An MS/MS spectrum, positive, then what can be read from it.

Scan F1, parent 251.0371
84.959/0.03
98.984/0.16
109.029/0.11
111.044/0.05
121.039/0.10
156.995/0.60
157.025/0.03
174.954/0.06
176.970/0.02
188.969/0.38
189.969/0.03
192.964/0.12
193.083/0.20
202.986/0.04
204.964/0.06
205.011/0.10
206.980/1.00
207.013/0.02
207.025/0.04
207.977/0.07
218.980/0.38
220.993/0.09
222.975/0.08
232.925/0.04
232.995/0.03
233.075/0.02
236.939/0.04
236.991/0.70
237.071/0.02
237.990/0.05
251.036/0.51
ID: Composition C12H11O4S+; not identified further. Some main peaks are unassigned, so the spectrum may be mixed. Retention 7.4 min.

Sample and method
Species: Mus musculus
Mass spectrometer: Q Exactive HF
Sample metadata: material: pancreatic islets
Title: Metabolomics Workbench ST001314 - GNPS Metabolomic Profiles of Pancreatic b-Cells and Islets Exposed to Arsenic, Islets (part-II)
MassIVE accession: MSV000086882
